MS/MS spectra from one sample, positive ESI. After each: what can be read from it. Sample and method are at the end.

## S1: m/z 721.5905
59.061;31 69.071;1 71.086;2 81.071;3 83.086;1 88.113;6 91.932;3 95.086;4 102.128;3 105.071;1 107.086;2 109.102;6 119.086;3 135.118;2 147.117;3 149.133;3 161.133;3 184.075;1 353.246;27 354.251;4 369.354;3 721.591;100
Best ion formula, uncertain: C49H78NaO2+. Confidence 0.72. Retention 16.9 min.
Annotated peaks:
  721.591 = precursor
  353.246 = C22H34NaO2+
  161.133 = C12H17+
  149.133 = C11H17+
  147.117 = C11H15+
  135.118 = C10H15+
  119.086 = C9H11+
  109.102 = C8H13+
  107.086 = C8H11+
  95.086 = C7H11+
  83.086 = C6H11+
  81.071 = C6H9+
  71.086 = C5H11+

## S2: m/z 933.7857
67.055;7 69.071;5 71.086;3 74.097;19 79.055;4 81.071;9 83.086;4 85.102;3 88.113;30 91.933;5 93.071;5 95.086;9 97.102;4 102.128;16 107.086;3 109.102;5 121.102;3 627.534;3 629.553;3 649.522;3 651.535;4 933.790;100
Best ion formula, uncertain: C59H106NaO6+. Retention 16.9 min.

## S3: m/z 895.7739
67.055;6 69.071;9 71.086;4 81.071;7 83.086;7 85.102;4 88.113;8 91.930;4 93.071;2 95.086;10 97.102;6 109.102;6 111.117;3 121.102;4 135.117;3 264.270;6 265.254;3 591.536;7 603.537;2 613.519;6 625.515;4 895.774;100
Best ion formula, uncertain: C56H104NaO6+. Retention 16.9 min.
Annotated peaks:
  895.774 = precursor
  625.515 = C39H70NaO4+
  135.117 = C10H15+
  121.102 = C9H13+
  111.117 = C8H15+
  109.102 = C8H13+
  97.102 = C7H13+
  95.086 = C7H11+
  93.071 = C7H9+
  85.102 = C6H13+
  83.086 = C6H11+
  81.071 = C6H9+
  71.086 = C5H11+
  69.071 = C5H9+
  67.055 = C5H7+

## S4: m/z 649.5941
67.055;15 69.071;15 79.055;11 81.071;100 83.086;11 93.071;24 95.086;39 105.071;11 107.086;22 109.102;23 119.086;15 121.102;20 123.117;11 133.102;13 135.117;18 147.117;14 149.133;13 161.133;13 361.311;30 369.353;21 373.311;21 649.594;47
Tentatively the lipid CE 18:2 (C45H76O2, [M+H]+). Confidence 0.54. Retention 16.9 min.
Annotated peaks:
  649.594 = precursor
  373.311 = C25H41O2+
  369.353 = C27H45+
  361.311 = C24H41O2+
  161.133 = C12H17+
  149.133 = C11H17+
  147.117 = C11H15+
  135.117 = C10H15+
  133.102 = C10H13+
  123.117 = C9H15+
  121.102 = C9H13+
  119.086 = C9H11+
  109.102 = C8H13+
  107.086 = C8H11+
  105.071 = C8H9+
  95.086 = C7H11+
  93.071 = C7H9+
  83.086 = C6H11+
  81.071 = C6H9+
  79.055 = C6H7+
  69.071 = C5H9+
  67.055 = C5H7+

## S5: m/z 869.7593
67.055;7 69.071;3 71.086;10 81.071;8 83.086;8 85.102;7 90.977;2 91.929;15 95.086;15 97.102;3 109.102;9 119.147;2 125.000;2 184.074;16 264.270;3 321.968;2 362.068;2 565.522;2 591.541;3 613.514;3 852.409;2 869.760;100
By mass alone: 109.102 C8H13+, 97.102 C7H13+, 95.086 C7H11+, 85.102 C6H13+, 83.086 C6H11+, 81.071 C6H9+, 71.086 C5H11+, 69.071 C5H9+, 67.055 C5H7+. Retention 16.9 min.

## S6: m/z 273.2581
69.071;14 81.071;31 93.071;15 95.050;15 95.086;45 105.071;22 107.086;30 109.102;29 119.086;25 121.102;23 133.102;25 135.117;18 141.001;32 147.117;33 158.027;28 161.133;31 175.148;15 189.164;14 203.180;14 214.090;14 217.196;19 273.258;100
Best ion formula, uncertain: C20H33+. Confidence 0.74. Retention 16.9 min.
Annotated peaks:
  273.258 = precursor
  217.196 = C16H25+
  203.180 = C15H23+
  189.164 = C14H21+
  175.148 = C13H19+
  161.133 = C12H17+
  147.117 = C11H15+
  135.117 = C10H15+
  133.102 = C10H13+
  121.102 = C9H13+
  119.086 = C9H11+
  109.102 = C8H13+
  107.086 = C8H11+
  105.071 = C8H9+
  95.086 = C7H11+
  93.071 = C7H9+
  81.071 = C6H9+
  69.071 = C5H9+

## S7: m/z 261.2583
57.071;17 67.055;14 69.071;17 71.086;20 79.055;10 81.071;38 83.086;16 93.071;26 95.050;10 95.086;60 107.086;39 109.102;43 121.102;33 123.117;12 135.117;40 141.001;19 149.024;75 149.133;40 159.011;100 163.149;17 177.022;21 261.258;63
Best ion formula, uncertain: C19H33+. Confidence 0.76. Retention 17.0 min.
Annotated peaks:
  261.258 = precursor
  163.149 = C12H19+
  149.133 = C11H17+
  135.117 = C10H15+
  123.117 = C9H15+
  121.102 = C9H13+
  109.102 = C8H13+
  107.086 = C8H11+
  95.086 = C7H11+
  93.071 = C7H9+
  83.086 = C6H11+
  81.071 = C6H9+
  79.055 = C6H7+
  71.086 = C5H11+
  69.071 = C5H9+
  67.055 = C5H7+
  57.071 = C4H9+

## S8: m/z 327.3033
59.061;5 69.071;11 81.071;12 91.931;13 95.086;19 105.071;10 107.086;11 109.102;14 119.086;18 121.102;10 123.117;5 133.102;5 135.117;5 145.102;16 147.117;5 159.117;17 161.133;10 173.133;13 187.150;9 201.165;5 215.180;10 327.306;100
Best ion formula, uncertain: C19H39N2O2+. This spectrum alone may not be enough to confirm it. Confidence 0.55. Retention 17.0 min.
Annotated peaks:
  327.306 = precursor
  173.133 = C13H17+
  161.133 = C12H17+
  159.117 = C12H15+
  147.117 = C11H15+
  145.102 = C11H13+
  135.117 = C10H15+
  133.102 = C10H13+
  123.117 = C9H15+
  121.102 = C9H13+
  119.086 = C9H11+
  109.102 = C8H13+
  107.086 = C8H11+
  105.071 = C8H9+
  95.086 = C7H11+
  81.071 = C6H9+
  69.071 = C5H9+
  59.061 = C2H7N2+

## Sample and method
Species: Homo sapiens
Acquired on: Q-Exactive
Preparation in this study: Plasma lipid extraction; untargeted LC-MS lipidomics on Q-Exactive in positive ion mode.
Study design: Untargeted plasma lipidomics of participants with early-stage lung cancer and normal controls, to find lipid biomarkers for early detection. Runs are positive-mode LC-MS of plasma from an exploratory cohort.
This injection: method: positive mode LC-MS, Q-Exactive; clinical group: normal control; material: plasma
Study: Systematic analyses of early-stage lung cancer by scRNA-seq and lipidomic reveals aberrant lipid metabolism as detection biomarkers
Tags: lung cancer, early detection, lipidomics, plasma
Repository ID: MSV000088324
